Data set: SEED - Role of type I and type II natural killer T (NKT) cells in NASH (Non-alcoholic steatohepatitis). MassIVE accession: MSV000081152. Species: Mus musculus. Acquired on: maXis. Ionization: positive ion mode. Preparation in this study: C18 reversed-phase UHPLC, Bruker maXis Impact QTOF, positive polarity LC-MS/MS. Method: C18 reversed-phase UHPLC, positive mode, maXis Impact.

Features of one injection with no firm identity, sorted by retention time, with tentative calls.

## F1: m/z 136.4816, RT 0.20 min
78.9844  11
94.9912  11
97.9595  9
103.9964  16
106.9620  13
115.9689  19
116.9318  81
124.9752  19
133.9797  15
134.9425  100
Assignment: Reads as inorganic or metal-containing ion. (p = 0.80)

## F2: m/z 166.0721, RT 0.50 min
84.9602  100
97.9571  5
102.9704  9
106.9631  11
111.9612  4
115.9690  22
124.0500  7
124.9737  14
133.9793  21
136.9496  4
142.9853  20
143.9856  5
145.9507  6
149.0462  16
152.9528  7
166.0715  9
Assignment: Best ion formula, uncertain: C6H8N5O+. This scan alone may not settle the call. Some main peaks are unassigned, so the spectrum may be mixed.

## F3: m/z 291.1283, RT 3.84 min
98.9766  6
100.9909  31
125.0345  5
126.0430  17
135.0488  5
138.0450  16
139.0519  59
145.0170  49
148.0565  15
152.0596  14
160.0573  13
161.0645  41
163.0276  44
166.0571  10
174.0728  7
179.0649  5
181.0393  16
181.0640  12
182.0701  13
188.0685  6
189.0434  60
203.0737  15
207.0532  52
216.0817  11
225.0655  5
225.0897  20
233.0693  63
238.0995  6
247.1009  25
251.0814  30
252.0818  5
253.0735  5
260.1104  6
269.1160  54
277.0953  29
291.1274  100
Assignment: Low-mass fragments fit 125.0345 C5H5N2O2+.

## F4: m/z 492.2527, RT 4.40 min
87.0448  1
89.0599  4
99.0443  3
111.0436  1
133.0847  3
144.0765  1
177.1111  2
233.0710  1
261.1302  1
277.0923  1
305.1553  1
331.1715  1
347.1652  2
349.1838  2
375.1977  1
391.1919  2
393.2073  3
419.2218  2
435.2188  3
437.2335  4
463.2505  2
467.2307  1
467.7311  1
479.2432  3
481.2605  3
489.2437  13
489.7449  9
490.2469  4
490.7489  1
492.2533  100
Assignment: Low-mass fragments fit 144.0765 C5H10N3O2+, 89.0599 C4H9O2+, 87.0448 C4H7O2+.

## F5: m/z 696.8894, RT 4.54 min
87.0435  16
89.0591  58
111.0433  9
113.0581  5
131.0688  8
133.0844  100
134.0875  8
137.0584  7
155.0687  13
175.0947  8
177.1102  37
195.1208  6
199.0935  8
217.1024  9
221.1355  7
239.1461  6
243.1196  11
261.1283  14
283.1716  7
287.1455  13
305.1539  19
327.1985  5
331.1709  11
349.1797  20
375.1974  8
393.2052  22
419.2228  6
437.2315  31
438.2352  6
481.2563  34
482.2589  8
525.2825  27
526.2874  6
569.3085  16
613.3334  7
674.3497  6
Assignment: Low-mass fragments fit 89.0591 C4H9O2+, 87.0435 C4H7O2+.

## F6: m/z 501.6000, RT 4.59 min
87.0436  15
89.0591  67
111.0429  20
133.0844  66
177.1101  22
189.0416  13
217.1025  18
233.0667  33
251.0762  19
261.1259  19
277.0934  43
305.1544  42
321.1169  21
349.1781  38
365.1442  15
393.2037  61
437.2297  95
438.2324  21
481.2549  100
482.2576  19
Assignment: Low-mass fragments fit 89.0591 C4H9O2+, 87.0436 C4H7O2+.

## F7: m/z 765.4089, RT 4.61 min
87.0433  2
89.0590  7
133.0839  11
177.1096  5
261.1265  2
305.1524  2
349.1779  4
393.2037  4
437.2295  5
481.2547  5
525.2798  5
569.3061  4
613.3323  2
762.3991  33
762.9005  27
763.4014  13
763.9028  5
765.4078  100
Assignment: Low-mass fragments fit 89.0590 C4H9O2+, 87.0433 C4H7O2+.

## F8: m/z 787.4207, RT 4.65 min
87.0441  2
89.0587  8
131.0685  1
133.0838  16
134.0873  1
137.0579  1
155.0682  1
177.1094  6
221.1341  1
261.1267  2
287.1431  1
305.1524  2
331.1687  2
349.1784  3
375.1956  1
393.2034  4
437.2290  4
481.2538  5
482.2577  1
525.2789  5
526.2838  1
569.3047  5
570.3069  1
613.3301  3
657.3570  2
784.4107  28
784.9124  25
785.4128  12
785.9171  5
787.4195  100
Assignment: Low-mass fragments fit 89.0587 C4H9O2+, 87.0441 C4H7O2+.

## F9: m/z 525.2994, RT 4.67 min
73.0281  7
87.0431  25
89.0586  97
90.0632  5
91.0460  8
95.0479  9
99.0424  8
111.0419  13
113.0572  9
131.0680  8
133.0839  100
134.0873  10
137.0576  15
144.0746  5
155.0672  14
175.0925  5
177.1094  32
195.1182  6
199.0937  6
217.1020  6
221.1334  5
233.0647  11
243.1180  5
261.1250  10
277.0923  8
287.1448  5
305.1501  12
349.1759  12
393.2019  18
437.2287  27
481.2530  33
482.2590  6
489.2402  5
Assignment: Low-mass fragments fit 87.0431 C4H7O2+, 73.0281 C3H5O2+.

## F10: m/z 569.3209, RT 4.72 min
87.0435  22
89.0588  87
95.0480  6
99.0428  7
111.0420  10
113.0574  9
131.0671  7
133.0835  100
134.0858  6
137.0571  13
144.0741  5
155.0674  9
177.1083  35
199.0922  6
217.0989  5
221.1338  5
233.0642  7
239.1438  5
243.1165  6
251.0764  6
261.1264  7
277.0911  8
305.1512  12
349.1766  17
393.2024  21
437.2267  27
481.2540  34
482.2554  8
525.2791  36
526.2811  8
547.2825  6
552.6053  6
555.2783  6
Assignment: Low-mass fragments fit 89.0588 C4H9O2+, 87.0435 C4H7O2+.

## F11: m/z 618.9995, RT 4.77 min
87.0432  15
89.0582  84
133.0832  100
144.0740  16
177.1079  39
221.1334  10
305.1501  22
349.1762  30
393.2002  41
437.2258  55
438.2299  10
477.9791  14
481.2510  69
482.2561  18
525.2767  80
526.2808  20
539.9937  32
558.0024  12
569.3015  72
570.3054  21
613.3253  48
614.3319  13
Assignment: Neutral losses: C2H8NO4P to 477.9791. Low-mass fragments fit 87.0432 C4H7O2+.

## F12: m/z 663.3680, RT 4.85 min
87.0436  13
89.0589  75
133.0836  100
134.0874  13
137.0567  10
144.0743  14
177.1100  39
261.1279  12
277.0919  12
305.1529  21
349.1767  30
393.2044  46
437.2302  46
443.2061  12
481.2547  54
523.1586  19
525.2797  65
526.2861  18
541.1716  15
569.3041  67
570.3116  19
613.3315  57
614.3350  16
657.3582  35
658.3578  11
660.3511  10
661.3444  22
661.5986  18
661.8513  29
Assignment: Low-mass fragments fit 89.0589 C4H9O2+, 87.0436 C4H7O2+.

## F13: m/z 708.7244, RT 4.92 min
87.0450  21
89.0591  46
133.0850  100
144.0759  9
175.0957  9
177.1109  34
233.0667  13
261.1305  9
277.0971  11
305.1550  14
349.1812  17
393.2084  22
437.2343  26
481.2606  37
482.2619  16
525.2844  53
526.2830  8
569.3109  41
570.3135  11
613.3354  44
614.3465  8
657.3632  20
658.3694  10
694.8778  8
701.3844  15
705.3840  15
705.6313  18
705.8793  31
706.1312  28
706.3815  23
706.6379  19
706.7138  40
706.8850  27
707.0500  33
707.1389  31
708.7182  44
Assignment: Low-mass fragments fit 144.0759 C5H10N3O2+, 89.0591 C4H9O2+, 87.0450 C4H7O2+.

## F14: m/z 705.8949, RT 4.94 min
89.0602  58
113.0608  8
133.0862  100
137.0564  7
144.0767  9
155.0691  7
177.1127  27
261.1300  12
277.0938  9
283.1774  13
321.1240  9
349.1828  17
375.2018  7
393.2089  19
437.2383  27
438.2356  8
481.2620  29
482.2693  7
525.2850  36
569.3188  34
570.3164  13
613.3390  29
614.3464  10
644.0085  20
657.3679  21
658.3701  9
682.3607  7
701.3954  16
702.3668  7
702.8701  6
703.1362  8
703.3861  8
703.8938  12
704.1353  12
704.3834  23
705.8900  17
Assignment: Low-mass fragments fit 113.0608 C6H9O2+, 89.0602 C4H9O2+.

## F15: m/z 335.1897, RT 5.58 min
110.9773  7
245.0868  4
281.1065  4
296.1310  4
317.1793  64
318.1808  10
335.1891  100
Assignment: Candidate ion formulas, none certain: C17H27N4OS+ 0.39. Neutral losses: H2O to 317.1793.

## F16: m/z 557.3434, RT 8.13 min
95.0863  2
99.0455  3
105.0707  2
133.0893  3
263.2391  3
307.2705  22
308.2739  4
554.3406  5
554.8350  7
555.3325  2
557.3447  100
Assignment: Low-mass fragments fit 105.0707 C8H9+, 95.0863 C7H11+.
